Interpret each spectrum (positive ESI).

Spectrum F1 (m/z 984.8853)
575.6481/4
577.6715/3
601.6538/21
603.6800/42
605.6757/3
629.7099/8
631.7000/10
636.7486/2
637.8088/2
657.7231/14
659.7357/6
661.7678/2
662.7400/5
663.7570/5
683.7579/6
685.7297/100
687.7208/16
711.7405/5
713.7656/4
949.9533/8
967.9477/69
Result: Ion formula C63H118NO6+; adduct and structure open. This scan alone may not settle the call. RT 72.7 min.

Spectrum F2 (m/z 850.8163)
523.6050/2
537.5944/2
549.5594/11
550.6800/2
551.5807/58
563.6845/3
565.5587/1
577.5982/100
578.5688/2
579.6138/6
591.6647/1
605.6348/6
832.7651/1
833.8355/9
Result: Ion formula probably C54H108NO5+. This scan alone may not settle the call. RT 72.7 min.

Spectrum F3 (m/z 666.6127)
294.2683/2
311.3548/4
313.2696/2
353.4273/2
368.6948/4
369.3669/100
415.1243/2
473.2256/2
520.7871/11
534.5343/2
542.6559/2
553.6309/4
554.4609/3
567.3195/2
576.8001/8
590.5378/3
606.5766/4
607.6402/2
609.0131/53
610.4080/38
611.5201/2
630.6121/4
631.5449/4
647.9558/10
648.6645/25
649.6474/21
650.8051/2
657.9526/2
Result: Ion formula probably C45H80NO2+. This scan alone may not settle the call. RT 72.7 min.

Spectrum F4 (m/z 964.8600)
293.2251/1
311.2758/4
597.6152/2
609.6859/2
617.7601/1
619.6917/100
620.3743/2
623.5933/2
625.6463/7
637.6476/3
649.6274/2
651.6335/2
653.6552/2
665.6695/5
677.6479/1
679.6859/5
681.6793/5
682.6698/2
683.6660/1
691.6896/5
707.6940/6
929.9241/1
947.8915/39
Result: Ion formula probably C63H114NO5+. This scan alone may not settle the call. RT 72.8 min.

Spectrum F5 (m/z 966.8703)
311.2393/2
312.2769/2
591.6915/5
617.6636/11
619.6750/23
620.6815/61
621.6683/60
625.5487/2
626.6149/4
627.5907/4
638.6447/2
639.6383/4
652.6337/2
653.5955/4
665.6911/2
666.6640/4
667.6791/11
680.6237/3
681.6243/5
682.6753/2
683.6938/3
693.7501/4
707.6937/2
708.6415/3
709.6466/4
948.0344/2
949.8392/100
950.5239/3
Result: Ion formula probably C63H114NO5+. What was isolated is the M+2 isotope of that ion. Confidence 0.59. RT 72.8 min.

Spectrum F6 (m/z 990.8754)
311.3419/3
623.5349/8 C42H71O3+
624.7477/5
625.6422/3
626.6467/2
630.6208/2
645.7236/100 C46H93+
649.6894/5
651.7036/9
652.6218/5 C41H82NO4+
656.7407/2
679.6211/3
682.7412/2
683.8411/3
684.7358/7 C48H94N+
691.7893/8
705.7946/6
706.7136/10
707.7606/7 C48H99O2+
708.7592/9 C47H98NO2+
709.7881/2
710.7070/4
719.7739/3
733.7142/4
734.8242/5
955.8749/4
973.1588/16
974.0204/42
Result: Ion formula probably C65H116NO5+. RT 72.8 min.

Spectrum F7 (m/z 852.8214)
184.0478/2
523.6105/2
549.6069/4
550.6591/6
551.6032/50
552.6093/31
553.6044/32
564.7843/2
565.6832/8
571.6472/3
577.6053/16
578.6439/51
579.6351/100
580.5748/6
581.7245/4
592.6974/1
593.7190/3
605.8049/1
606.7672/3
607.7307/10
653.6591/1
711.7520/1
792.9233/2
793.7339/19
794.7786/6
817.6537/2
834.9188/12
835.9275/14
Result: Ion formula probably C54H108NO5+. What was isolated is the M+2 isotope of that ion. RT 72.9 min.

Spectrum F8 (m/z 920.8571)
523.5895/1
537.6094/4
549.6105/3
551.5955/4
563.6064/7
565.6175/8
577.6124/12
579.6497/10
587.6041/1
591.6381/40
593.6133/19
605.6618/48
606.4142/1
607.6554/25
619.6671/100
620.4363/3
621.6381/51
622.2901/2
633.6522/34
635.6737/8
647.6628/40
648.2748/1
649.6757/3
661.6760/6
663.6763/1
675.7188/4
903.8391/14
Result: Ion formula probably C58H114NO6+. This scan alone may not settle the call. RT 72.9 min.

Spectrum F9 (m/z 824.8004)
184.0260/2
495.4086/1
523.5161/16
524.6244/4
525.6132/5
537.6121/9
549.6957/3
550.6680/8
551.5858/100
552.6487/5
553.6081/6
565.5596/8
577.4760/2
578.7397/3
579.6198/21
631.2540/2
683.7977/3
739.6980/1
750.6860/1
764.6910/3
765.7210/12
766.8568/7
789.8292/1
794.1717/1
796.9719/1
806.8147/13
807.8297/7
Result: Ion formula probably C52H106NO5+. This scan alone may not settle the call. RT 72.9 min.

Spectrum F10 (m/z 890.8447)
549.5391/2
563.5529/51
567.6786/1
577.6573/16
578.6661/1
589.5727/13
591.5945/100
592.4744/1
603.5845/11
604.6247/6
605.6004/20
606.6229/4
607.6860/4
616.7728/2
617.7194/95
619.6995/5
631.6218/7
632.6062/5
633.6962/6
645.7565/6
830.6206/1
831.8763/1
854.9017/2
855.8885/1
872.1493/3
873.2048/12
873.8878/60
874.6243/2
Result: Ion formula probably C57H112NO5+. This scan alone may not settle the call. RT 72.9 min.

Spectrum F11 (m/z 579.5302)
93.0693/3
95.0849/67 C7H11+
96.0882/6
97.1005/27 C7H13+
98.1039/2
109.1006/47 C8H13+
110.1039/4
111.1162/13 C8H15+
121.1008/7 C9H13+
122.1039/2
123.1163/25 C9H15+
124.1194/3
125.1318/3 C9H17+
135.1162/7 C10H15+
136.1198/3
137.1320/11 C10H17+
149.1320/3 C11H17+
151.1475/6 C11H19+
165.1631/4 C12H21+
179.1785/2
221.2255/3 C16H29+
239.2361/17 C16H31O+
240.2393/2
249.2573/2
265.2508/4 C18H33O+
266.2547/4
267.2675/7 C18H35O+
579.5311/100 C37H71O4+ (precursor)
Result: Ion formula probably C37H71O4+. RT 73.0 min.

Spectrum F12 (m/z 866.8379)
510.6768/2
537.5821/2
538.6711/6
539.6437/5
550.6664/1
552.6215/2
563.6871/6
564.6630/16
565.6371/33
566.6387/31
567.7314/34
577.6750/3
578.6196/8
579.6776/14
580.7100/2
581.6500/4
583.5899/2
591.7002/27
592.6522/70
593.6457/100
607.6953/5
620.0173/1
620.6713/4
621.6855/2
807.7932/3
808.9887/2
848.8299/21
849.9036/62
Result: Ion formula probably C55H110NO5+. What was isolated is the M+2 isotope of that ion. RT 73.0 min.

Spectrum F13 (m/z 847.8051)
95.0849/19 C7H11+
97.1005/54 C7H13+
103.0748/9 C5H11O2+
109.1007/15 C8H13+
111.1162/34 C8H15+
117.0904/3
121.1005/4
123.1163/7 C9H15+
125.1319/10 C9H17+
135.1160/5 C10H15+
137.1320/5 C10H17+
149.1318/4 C11H17+
173.1524/3
184.0724/10 C9H12O4+•
187.1680/3
201.1837/3
229.2154/18 C14H29O2+
239.2364/5 C16H31O+
247.2418/4
257.2464/87 C16H33O2+
265.2516/8 C18H33O+
285.2776/100 C18H37O2+
313.2725/4 C19H37O3+
341.3025/3
563.5374/8 C37H71O3+
577.5181/4
579.5325/13 C37H71O4+
591.5674/11 C39H75O3+
Result: Ion formula probably C55H107O5+. RT 73.0 min.

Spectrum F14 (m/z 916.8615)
535.6158/1
561.6101/3
563.5882/62
575.6647/2
577.7454/2
589.6049/25
591.7252/9
593.7878/1
594.7342/4
595.6096/4
603.6782/6 C43H87+
615.5203/3
617.6456/100
619.7559/9
629.6207/3
630.6362/1
631.7295/9
643.6201/38 C40H83O5+
644.2369/2
645.6420/24
657.6318/11
658.6569/1
659.6876/2
671.7894/5
856.8387/1
881.9706/2
898.3682/3
899.8598/99 C59H113NO4+•
Result: Ion formula probably C59H114NO5+. Confidence 0.78. RT 73.1 min.
Structure candidates for C59H113NO5 [M+H]+, most likely first: CCCCCCCCC=CCCCCCCCC(=O)OCCCCCCC(O)(CCCCCCOC(=O)CCCCCCCC=CCCCCCCCC)CCCCN(CCC)CCC: 22%; CCCCCCCCCCCCCCCCC=CC(O)C(CO)NC(=O)CCCCCCCCCC=CCCCCCCCCCCOC(=O)CCCCCCCCCCCCCCC: 6%; CCCCCCCCCCCCCCCCCCC=CC(O)C(CO)NC(=O)CCCCCCCCCC=CCCCCCCCCOC(=O)CCCCCCCCCCCCCCC: 6%; CCCCCCCCCCCCCCCCCC=CC(O)C(CO)NC(=O)CCCCCCCC=CCCCCCCCCCCCOC(=O)CCCCCCCCCCCCCCC: 4%; CCCCCCCCCCCCCCCCCCCC=CC(O)C(CO)NC(=O)CCCCCCCC=CCCCCCCCCCOC(=O)CCCCCCCCCCCCCCC: 4%; not listed: 58%

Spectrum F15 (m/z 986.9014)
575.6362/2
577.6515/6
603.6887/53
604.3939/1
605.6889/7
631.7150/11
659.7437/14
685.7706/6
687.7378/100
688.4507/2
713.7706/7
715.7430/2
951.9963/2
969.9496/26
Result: Ion formula probably C63H120NO6+. This scan alone may not settle the call. RT 73.1 min.

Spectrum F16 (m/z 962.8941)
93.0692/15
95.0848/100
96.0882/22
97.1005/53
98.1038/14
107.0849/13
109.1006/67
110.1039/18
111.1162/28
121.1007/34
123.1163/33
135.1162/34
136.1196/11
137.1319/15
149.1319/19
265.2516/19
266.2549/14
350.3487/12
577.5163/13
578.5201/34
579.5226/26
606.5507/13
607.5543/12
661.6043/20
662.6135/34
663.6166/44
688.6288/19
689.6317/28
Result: Ion formula probably C61H118NO6+. What was isolated is the M+2 isotope of that ion. Confidence 0.64. RT 73.1 min.

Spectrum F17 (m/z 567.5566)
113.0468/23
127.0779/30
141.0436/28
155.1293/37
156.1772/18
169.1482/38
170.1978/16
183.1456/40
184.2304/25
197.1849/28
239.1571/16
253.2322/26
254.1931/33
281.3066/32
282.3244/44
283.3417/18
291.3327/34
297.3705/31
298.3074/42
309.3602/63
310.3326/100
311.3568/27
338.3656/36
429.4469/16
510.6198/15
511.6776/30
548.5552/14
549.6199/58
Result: Ion formula probably C39H71N2+. This scan alone may not settle the call. RT 73.1 min.

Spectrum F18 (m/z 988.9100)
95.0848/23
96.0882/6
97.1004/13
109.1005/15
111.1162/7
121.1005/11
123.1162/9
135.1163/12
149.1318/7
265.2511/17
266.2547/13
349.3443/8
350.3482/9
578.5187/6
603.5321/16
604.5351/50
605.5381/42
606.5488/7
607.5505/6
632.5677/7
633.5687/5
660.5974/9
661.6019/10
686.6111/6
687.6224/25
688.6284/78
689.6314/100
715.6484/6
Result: Ion formula probably C63H120NO6+. What was isolated is the M+2 isotope of that ion. RT 73.2 min.

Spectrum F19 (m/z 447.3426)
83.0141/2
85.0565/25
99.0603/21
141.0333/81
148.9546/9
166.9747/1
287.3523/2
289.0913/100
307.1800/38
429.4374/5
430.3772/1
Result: Ion formula probably C28H47O4+. This scan alone may not settle the call. Some main peaks are unassigned, so the spectrum may be mixed. RT 73.2 min.

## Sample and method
Organism or sample type: Homo sapiens
Mass spectrometer: LTQ Orbitrap Velos
Sample: method: lipidomics, positive mode; time: 3 hours; treatment: icMERS-CoV infection; material: Calu-3 2B4 cells
Dataset: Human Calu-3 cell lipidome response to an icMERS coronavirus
